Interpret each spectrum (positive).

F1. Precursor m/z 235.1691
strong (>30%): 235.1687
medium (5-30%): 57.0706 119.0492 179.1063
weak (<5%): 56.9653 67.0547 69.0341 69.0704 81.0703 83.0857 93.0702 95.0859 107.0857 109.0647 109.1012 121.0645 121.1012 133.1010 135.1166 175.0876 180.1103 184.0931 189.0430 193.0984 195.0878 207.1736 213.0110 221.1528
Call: C15H23O2+; most likely C15H22O2 as [M+H]+. No structure assigned. Estimated probability 0.85. RT 42.6 min.
Chance of each structure for C15H22O2 [M+H]+: 3,5-Ditert-butyl-4-hydroxybenzaldehyde, CC(C)(C)c1cc(C=O)cc(C(C)(C)C)c1O, p=0.44; 3,5-Di-tert-butylsalicylaldehyde, CC(C)(C)c1cc(C=O)c(O)c(C(C)(C)C)c1, p=0.08; other, p=0.48
Peak assignments: 57.0706 = C4H9+ (loss of C11H14O2); 67.0547 = C5H7+ (loss of C10H16O2); 69.0341 = C4H5O+ (loss of C11H18O); 69.0704 = C5H9+ (loss of C10H14O2); 81.0703 = C6H9+ (loss of C9H14O2); 83.0857 = C6H11+ (loss of C9H12O2); 93.0702 = C7H9+ (loss of C8H14O2); 95.0859 = C7H11+ (loss of C8H12O2); 107.0857 = C8H11+ (loss of C7H12O2); 109.0647 = C7H9O+ (loss of C8H14O); 109.1012 = C8H13+ (loss of C7H10O2); 119.0492 = C8H7O+ (loss of C7H16O); 121.0645 = C8H9O+ (loss of C7H14O); 121.1012 = C9H13+ (loss of C6H10O2); 133.1010 = C10H13+ (loss of C5H10O2); 135.1166 = C10H15+ (loss of C5H8O2); 179.1063 = C11H15O2+ (loss of C4H8); 235.1687 = C15H23O2+ (precursor)

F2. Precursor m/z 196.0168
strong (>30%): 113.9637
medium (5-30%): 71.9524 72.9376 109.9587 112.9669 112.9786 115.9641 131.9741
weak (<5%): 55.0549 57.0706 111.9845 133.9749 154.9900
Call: Likely inorganic or metal-containing ion. Estimated probability 0.80. RT 42.6 min.

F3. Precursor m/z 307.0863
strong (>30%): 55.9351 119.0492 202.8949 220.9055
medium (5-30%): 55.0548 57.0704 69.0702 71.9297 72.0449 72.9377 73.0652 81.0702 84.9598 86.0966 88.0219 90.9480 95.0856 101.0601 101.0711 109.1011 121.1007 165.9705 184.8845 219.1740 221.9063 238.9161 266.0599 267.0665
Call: Small ions: 109.1011 C8H13+, 101.0711 C4H9N2O+, 101.0601 C5H9O2+, 95.0856 C7H11+, 86.0966 C5H12N+, 81.0702 C6H9+, 73.0652 C4H9O+, 72.0449 C3H6NO+, 69.0702 C5H9+, 57.0704 C4H9+. No formula scored well. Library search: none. RT 42.5 min.

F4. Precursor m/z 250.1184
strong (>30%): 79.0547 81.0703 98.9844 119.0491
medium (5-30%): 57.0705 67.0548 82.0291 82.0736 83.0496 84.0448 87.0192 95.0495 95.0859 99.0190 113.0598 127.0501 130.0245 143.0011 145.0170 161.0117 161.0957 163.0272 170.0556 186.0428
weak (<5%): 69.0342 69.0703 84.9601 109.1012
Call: Small ions: 127.0501 C5H7N2O2+, 113.0598 C6H9O2+, 99.0190 C3H3N2O2+, 95.0859 C7H11+, 95.0495 C6H7O+, 84.0448 C4H6NO+, 83.0496 C5H7O+, 82.0291 C4H4NO+, 81.0703 C6H9+, 79.0547 C6H7+, 67.0548 C5H7+. No formula scored well. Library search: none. RT 42.5 min.

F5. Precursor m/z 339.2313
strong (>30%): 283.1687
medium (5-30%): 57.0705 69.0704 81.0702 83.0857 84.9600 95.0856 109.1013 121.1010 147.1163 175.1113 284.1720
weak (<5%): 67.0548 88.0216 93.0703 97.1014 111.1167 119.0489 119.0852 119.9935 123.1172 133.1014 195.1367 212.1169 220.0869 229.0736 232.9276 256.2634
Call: Losses from the precursor: C4H8 to 283.1687. Tentative formulas, best first: C23H31O2+, score 0.66. Under C23H31O2+: assigned ions: 283.1687 C19H23O2+, 175.1113 C12H15O+, 147.1163 C11H15+, 133.1014 C10H13+, 123.1172 C9H15+, 121.1010 C9H13+, 119.0489 C8H7O+, 111.1167 C8H15+, 109.1013 C8H13+, 95.0856 C7H11+, 83.0857 C6H11+, 81.0702 C6H9+, 69.0704 C5H9+, 67.0548 C5H7+, 57.0705 C4H9+. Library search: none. RT 42.5 min.

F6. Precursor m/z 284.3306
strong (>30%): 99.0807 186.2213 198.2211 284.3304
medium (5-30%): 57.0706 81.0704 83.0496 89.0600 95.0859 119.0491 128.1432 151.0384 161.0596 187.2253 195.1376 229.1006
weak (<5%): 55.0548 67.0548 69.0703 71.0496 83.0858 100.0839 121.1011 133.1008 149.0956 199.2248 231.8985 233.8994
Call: Best ion formula, uncertain: C19H42N+. Estimated probability 0.65. RT 42.7 min.
Peak assignments: 55.0548 = C4H7+; 57.0706 = C4H9+; 69.0703 = C5H9+; 83.0858 = C6H11+; 128.1432 = C8H18N+ (loss of C11H24); 186.2213 = C12H28N+ (loss of C7H14); 198.2211 = C13H28N+ (loss of C6H14); 284.3304 = C19H42N+ (precursor)

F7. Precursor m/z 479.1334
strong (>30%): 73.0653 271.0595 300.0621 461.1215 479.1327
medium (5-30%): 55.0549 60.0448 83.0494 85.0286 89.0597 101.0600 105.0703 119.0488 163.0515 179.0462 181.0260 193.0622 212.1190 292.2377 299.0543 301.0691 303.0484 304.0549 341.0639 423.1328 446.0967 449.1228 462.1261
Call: Best ion formula, uncertain: C26H23O9+. RT 42.5 min.

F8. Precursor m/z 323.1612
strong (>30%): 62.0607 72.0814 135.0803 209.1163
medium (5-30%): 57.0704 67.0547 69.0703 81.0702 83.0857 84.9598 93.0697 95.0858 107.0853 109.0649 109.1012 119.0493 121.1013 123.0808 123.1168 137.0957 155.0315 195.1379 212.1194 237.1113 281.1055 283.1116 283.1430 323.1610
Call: Small ions: 135.0803 C9H11O+, 123.1168 C9H15+, 123.0808 C8H11O+, 121.1013 C9H13+, 109.1012 C8H13+, 109.0649 C7H9O+, 107.0853 C8H11+, 95.0858 C7H11+, 93.0697 C7H9+, 83.0857 C6H11+, 81.0702 C6H9+, 72.0814 C4H10N+, 69.0703 C5H9+, 67.0547 C5H7+, 57.0704 C4H9+. No formula scored well. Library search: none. RT 42.5 min.

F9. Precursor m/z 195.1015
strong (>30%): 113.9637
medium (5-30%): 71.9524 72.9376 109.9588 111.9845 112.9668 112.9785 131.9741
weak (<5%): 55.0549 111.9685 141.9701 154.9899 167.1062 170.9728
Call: Best ion formula, uncertain: C11H15O3+. A better scan would help confirm this. Much of the strong signal is not assigned to this ion. RT 42.7 min.

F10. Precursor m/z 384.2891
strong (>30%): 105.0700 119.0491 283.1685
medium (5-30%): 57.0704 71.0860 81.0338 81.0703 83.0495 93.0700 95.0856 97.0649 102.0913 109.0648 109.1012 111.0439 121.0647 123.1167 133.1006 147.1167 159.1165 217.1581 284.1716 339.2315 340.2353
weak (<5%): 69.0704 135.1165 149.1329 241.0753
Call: Best ion formula, uncertain: C25H38NO2+. Estimated probability 0.58. RT 42.5 min.
Peak assignments: 57.0704 = C4H9+; 69.0704 = C5H9+; 71.0860 = C5H11+; 81.0338 = C5H5O+; 81.0703 = C6H9+; 83.0495 = C5H7O+; 93.0700 = C7H9+; 95.0856 = C7H11+; 97.0649 = C6H9O+; 102.0913 = C5H12NO+; 105.0700 = C8H9+; 109.0648 = C7H9O+; 109.1012 = C8H13+; 111.0439 = C6H7O2+; 119.0491 = C8H7O+; 121.0647 = C8H9O+; 123.1167 = C9H15+; 133.1006 = C10H13+; 135.1165 = C10H15+; 147.1167 = C11H15+; 149.1329 = C11H17+; 159.1165 = C12H15+; 217.1581 = C15H21O+ (loss of C10H17NO); 339.2315 = C23H31O2+ (loss of C2H7N)

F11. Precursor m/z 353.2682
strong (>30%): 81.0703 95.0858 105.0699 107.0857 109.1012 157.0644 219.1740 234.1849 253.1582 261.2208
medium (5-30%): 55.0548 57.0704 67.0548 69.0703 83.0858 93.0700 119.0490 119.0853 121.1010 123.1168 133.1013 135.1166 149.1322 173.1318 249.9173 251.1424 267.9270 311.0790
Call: Composition C21H37O4+; not identified further. Estimated probability 1.00. RT 42.6 min.
Peak assignments: 55.0548 = C4H7+; 57.0704 = C4H9+; 67.0548 = C5H7+; 69.0703 = C5H9+; 81.0703 = C6H9+; 83.0858 = C6H11+; 93.0700 = C7H9+; 95.0858 = C7H11+; 105.0699 = C8H9+; 107.0857 = C8H11+; 109.1012 = C8H13+; 119.0490 = C8H7O+; 119.0853 = C9H11+; 121.1010 = C9H13+; 123.1168 = C9H15+; 133.1013 = C10H13+; 135.1166 = C10H15+; 149.1322 = C11H17+; 157.0644 = C11H9O+ (loss of C10H28O3); 173.1318 = C13H17+ (loss of C8H20O4); 219.1740 = C15H23O+ (loss of C6H14O3); 261.2208 = C18H29O+ (loss of C3H8O3)

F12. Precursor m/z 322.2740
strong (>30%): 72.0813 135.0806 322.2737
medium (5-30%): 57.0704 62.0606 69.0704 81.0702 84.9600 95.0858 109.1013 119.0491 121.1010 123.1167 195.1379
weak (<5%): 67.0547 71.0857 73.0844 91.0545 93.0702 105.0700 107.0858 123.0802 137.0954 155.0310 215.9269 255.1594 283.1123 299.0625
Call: C20H36NO2+; most likely C20H35NO2 as [M+H]+. No structure assigned. Estimated probability 0.72. RT 42.5 min.
Peak assignments: 57.0704 = C4H9+; 62.0606 = C2H8NO+; 67.0547 = C5H7+; 69.0704 = C5H9+; 71.0857 = C5H11+; 72.0813 = C4H10N+; 81.0702 = C6H9+; 91.0545 = C7H7+; 93.0702 = C7H9+; 95.0858 = C7H11+; 105.0700 = C8H9+; 107.0858 = C8H11+; 109.1013 = C8H13+; 119.0491 = C8H7O+; 121.1010 = C9H13+; 123.0802 = C8H11O+ (loss of C12H25NO); 123.1167 = C9H15+ (loss of C11H21NO2); 135.0806 = C9H11O+ (loss of C11H25NO); 137.0954 = C9H13O+ (loss of C11H23NO); 195.1379 = C12H19O2+ (loss of C8H17N); 322.2737 = C20H36NO2+ (precursor)

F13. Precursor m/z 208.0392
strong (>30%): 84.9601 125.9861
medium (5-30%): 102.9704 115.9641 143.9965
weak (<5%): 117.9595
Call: Reads as calcium adduct ion (CaC7H10N3O2+). Estimated probability 0.80. RT 42.5 min.

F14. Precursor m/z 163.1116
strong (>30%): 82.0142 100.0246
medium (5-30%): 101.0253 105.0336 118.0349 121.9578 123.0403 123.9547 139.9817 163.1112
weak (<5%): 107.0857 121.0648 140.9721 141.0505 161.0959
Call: Best ion formula, uncertain: C11H15O+. This spectrum alone may not be enough to confirm it. Much of the strong signal is not assigned to this ion. RT 42.5 min.

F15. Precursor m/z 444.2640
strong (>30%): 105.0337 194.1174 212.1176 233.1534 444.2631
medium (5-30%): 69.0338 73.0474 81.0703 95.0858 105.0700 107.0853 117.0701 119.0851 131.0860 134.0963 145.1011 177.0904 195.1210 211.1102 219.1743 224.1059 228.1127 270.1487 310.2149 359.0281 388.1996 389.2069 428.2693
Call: Small ions: 145.1011 C11H13+, 134.0963 C9H12N+, 131.0860 C10H11+, 117.0701 C9H9+, 107.0853 C8H11+, 105.0700 C8H9+, 95.0858 C7H11+, 81.0703 C6H9+, 69.0338 C4H5O+. No formula scored well. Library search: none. RT 42.6 min.

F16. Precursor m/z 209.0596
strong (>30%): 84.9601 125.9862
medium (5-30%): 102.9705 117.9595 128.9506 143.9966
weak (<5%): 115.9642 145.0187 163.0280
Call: Reads as calcium adduct ion (CaC8H13N2O2+). Estimated probability 0.62. RT 42.6 min.

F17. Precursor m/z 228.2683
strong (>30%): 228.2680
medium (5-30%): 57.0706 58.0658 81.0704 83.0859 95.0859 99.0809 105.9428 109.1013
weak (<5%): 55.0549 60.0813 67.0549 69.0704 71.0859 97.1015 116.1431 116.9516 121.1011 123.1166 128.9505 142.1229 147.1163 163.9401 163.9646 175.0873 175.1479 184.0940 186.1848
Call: Best ion formula, uncertain: C15H34N+. RT 42.5 min.

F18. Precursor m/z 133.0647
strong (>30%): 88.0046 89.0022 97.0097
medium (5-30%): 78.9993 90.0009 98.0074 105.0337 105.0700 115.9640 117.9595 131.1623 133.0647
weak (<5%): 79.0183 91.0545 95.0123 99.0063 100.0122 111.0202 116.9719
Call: Best ion formula, uncertain: C9H9O+. This spectrum alone may not be enough to confirm it. Much of the strong signal is not assigned to this ion. RT 42.5 min.

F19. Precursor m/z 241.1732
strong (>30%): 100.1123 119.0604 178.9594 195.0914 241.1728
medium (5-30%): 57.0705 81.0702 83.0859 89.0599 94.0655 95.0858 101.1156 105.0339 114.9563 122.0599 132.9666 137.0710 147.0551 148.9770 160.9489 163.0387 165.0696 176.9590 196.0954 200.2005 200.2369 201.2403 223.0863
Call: [M+H]+ of C13H24N2S, probably N,N'-Dicyclohexylthiourea, S=C(NC1CCCCC1)NC1CCCCC1. RT 42.7 min.

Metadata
Species: Nelumbo nucifera
Mass spectrometer: Q Exactive
Study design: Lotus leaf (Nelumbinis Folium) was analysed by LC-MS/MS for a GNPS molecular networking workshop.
Method: Q Exactive
Material: leaf
Project: Workshop molecular network
Repository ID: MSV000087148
